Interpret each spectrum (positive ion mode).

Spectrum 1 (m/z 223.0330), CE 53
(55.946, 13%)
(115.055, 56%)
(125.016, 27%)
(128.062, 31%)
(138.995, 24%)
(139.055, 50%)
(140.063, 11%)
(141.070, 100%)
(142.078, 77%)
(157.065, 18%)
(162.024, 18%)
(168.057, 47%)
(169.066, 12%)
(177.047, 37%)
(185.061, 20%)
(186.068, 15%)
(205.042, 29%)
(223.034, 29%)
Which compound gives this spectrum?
Ion C12H10ClO2+, likely [M+H]+ of C12H9ClO2; structure open. The selected precursor is its M+2 isotope peak. The spectrum may be mixed. tR 6.3 min.

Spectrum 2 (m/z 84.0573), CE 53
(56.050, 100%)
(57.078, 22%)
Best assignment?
Ion formula C3H6N3+; adduct and structure open. The spectrum may be mixed. tR 6.2 min.

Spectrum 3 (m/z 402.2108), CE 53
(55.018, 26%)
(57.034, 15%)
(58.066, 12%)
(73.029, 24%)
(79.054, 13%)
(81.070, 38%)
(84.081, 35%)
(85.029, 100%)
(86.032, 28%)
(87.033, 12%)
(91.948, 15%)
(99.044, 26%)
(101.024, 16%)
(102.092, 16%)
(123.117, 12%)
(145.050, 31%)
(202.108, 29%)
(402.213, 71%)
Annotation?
Candidate ion formulas, none certain: C19H32NO8+ (83% of fragment height). Under C19H32NO8+: main product ions: 202.108 C9H16NO4+, 145.050 C6H9O4+, 123.117 C9H15+, 101.024 C4H5O3+, 99.044 C5H7O2+, 85.029 C4H5O2+, 81.070 C6H9+, 79.054 C6H7+, 73.029 C3H5O2+, 57.034 C3H5O+, 55.018 C3H3O+. tR 5.9 min.

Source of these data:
Source: Rattus norvegicus
MS platform: Thermo Q Exactive Orbitrap
Study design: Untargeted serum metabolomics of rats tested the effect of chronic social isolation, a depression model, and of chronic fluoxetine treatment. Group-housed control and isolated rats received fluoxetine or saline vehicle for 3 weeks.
Treatment: vehicle (saline)
Material: serum
Time: 3 weeks treatment
Health: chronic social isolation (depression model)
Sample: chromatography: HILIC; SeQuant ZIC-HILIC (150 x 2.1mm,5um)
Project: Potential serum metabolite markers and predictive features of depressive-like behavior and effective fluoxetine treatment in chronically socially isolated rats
